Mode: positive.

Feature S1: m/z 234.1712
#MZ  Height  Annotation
234.1674  8
227.0219  24
211.0276  15
201.9269  5
179.0923  8
178.1091  31  C8H12N5+
161.0824  100  C8H9N4+
137.0821  67  C6H9N4+
120.9411  5
120.0555  5  C6H6N3+
96.0563  9  C4H6N3+
95.0609  14  C5H7N2+
68.0505  6  C4H6N+
57.0706  26  C4H9+
56.0481  5
Ion C12H20N5+, likely [M+H]+ of C12H19N5; structure open. RT 0.1 min.

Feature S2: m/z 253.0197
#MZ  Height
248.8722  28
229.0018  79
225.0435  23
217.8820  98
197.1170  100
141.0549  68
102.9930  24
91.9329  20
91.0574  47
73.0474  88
Reads as iron adduct ion (FeC7H17O4S+). This scan alone may not settle the call. RT 0.1 min.

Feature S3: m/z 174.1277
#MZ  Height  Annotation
174.1277  100  C12H16N+ (precursor)
167.0554  3
159.1042  10  C11H13N+•
158.0965  5  C11H12N+
145.0890  4  C10H11N+•
132.0809  16  C9H10N+
118.1243  2
118.0650  6  C8H8N+
106.0020  2
100.8639  3
93.0367  3
88.0219  12
71.0610  3
62.0035  2  C4N+
Likely 2,2,4-Trimethyl-1,2-dihydroquinoline, CC1=CC(C)(C)Nc2ccccc21 (C12H15N, [M+H]+). RT 0.1 min.
Ranked candidates for C12H15N [M+H]+: 2,2,4-Trimethyl-1,2-dihydroquinoline, CC1=CC(C)(C)Nc2ccccc21, p=0.82 | other, p=0.18

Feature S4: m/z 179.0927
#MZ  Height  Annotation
179.0922  18  C8H11N4O+ (precursor)
164.1908  5
164.1180  5
161.0959  11
161.0820  10  C8H9N4+
137.0821  100  C6H9N4+
133.0646  5
121.1013  5
121.0655  4
120.0556  6  C6H6N3+
119.0853  7
109.1013  6
96.0564  4
95.0857  6
95.0607  27  C5H7N2+
68.0503  4  C4H6N+
59.0498  18  C3H7O+
Ion C8H11N4O+, likely [M+H]+ of C8H10N4O; structure open. RT 0.2 min.

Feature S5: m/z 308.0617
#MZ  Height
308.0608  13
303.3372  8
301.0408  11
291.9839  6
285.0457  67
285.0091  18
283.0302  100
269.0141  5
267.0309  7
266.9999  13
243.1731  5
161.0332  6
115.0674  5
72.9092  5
Reads as metal adduct ion. RT 0.2 min.

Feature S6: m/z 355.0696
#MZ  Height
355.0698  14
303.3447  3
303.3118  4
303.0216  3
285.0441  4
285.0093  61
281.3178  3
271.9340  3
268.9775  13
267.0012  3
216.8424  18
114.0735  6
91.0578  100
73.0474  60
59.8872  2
Reads as siloxane background ion. RT 0.2 min.

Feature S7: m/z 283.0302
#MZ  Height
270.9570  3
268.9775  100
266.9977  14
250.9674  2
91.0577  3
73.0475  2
Reads as inorganic or metal-containing ion. RT 0.2 min.

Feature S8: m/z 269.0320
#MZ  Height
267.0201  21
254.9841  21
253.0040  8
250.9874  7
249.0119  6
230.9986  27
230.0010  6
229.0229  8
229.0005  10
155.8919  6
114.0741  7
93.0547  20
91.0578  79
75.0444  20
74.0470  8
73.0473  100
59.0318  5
Fragments with one fitting formula: 93.0547 C3H9O3+, 75.0444 C3H7O2+. RT 0.2 min.

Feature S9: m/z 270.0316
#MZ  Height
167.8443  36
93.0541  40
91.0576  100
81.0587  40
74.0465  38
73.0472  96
Reads as siloxane background ion. This scan alone may not settle the call. RT 0.3 min.

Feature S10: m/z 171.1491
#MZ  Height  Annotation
171.1492  83  C9H19N2O+ (precursor)
154.1224  7  C9H16NO+
139.0179  3
130.9329  2
125.0962  5  C8H13O+
111.0812  3
108.0884  2
107.0860  5  C8H11+
98.1051  3
97.1017  16  C7H13+
93.0702  4
89.9068  3
89.0715  100  C3H9N2O+
86.0967  3
84.0893  3
83.0861  38  C6H11+
83.0496  3
81.0703  7  C6H9+
79.0545  7  C6H7+
72.0450  80  C3H6NO+
69.0704  9  C5H9+
68.9977  2
67.0548  7  C5H7+
57.0705  2
56.9654  3
56.0500  4  C3H6N+
55.0549  41  C4H7+
55.0184  4
Ion C9H19N2O+, likely [M+H]+ of C9H18N2O; structure open. RT 0.3 min.
Ranked candidates for C9H18N2O [M+H]+: 3-Cyclohexyl-1,1-dimethylurea, CN(C)C(=O)NC1CCCCC1, p=0.24 | other, p=0.76

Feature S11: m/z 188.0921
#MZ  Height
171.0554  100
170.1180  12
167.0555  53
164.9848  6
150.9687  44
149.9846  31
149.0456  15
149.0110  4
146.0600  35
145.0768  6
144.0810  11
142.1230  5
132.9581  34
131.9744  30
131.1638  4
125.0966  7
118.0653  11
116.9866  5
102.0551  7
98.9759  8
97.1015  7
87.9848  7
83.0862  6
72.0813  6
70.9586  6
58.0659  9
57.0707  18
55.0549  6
Reads as siloxane background ion. This scan alone may not settle the call. RT 0.3 min.

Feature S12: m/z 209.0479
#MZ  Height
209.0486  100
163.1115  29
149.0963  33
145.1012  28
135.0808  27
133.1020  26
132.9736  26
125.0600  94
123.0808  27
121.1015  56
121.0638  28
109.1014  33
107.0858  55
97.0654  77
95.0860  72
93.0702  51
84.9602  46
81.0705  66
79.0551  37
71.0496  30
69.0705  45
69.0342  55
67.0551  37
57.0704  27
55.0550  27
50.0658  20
Reads as inorganic or metal-containing ion. This scan alone may not settle the call. RT 0.3 min.

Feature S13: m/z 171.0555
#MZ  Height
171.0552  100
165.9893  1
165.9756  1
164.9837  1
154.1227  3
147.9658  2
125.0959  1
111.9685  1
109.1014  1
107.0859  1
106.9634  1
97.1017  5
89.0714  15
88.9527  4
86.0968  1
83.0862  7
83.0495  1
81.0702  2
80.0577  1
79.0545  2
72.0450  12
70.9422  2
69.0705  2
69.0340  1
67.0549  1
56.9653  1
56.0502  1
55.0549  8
Tentative composition C10H7N2O+. May be an in-source fragment. RT 0.3 min.

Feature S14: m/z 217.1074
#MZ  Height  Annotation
217.1063  38  C10H17O5+ (precursor)
199.0968  6  C10H15O4+
173.0811  63  C8H13O4+
155.0701  100  C8H11O3+
135.1713  4
129.0550  10  C6H9O3+
127.0754  7  C7H11O2+
111.0443  72  C6H7O2+
101.0602  15  C5H9O2+
98.0602  10
89.0603  8  C4H9O2+
89.0241  6  C3H5O3+
85.0652  5  C5H9O+
83.0861  5  C6H11+
83.0496  26  C5H7O+
59.9594  5
55.0551  9  C4H7+
Ion C10H17O5+, likely [M+H]+ of C10H16O5; structure open. RT 0.4 min.
Ranked candidates: Lactone G (AA-DEG), O=C1CCCCC(=O)OCCOCCO1 as [M+H]+, p=0.30 | bis(2-hydroxyethyl) hexanedioate, O=C(CCCCC(=O)OCCO)OCCO as [M+H-H2O]+, p=0.17 | other, p=0.53

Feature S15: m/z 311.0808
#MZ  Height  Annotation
311.0813  87  C12H15N4O4S+ (precursor)
255.2647  5
245.1028  23  C12H13N4O2+
224.0220  9
218.0226  12  C6H8N3O4S+ (*S(=O)(=O)Nc1cc(OC)nc(OC)n1)
157.0758  100  C10H9N2+
156.0767  100  C6H10N3O2+ (*Nc1cc(OC)nc(OC)n1)
156.0112  83  C6H6NO2S+ (*S(=O)(=O)c1ccc(N)cc1)
116.9874  5
108.0447  61  C6H6NO+
96.0159  5
92.0500  10  C6H6N+ (*c1ccc(N)cc1)
79.0178  5  C5H3O+
68.0500  9  C4H6N+
Likely Sulfadimethoxine, COc1cc(NS(=O)(=O)c2ccc(N)cc2)nc(OC)n1 (C12H14N4O4S, [M+H]+). Likely class: Benzene and substituted derivatives. RT 0.4 min.
Ranked candidates for C12H14N4O4S [M+H]+: Sulfadimethoxine, COc1cc(NS(=O)(=O)c2ccc(N)cc2)nc(OC)n1, p=0.76 | sulphamoprine, COc1cc(OC)nc(NS(=O)(=O)c2ccc(N)cc2)n1, p=0.09 | Sulfadoxine, COc1ncnc(NS(=O)(=O)c2ccc(N)cc2)c1OC, p=0.05 | other, p=0.10

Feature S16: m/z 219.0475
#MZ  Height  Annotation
219.0472  61  C12H11O2S+ (precursor)
203.1431  30
196.0080  7
194.9437  9
186.0231  4
172.9926  7
141.0005  100  C6H5O2S+ (*S(=O)(=O)c1ccccc1)
119.0861  6  C9H11+
105.0449  35
95.0496  57  C6H7O+
81.0343  6  C5H5O+
77.0394  6  C6H5+ phenyl
66.9184  4
55.0185  5  C3H3O+
53.0392  68  C4H5+
Likely Diphenylsulfone, O=S(=O)(c1ccccc1)c1ccccc1 (C12H10O2S, [M+H]+). Likely class: Benzene and substituted derivatives. RT 0.4 min.
Ranked candidates for C12H10O2S [M+H]+: Diphenylsulfone, O=S(=O)(c1ccccc1)c1ccccc1, p=0.87 | other, p=0.13

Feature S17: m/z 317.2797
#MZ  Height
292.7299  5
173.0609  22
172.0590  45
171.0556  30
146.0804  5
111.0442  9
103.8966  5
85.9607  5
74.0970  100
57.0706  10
Fragments with one fitting formula: 111.0442 C6H7O2+, 74.0970 C4H12N+. RT 0.4 min.

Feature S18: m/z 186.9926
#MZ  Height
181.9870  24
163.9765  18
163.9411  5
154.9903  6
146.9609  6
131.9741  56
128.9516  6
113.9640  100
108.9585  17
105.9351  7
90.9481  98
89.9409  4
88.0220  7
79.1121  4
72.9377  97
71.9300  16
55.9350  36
Reads as inorganic or metal-containing ion. RT 0.4 min.

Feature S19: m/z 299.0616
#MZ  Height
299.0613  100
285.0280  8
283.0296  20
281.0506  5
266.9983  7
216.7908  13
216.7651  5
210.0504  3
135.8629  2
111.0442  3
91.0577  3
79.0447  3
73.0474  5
Precursor loses H2O to 281.0506. RT 0.4 min.

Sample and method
Instrument: Q Exactive HF
Preparation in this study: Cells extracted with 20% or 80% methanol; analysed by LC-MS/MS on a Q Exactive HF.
Run type: pooled QC
Dataset: Non-targeted metabolomics of Escherichia coli and Synechococcus elongatus cell extract WT and deltacutA mutant
Repository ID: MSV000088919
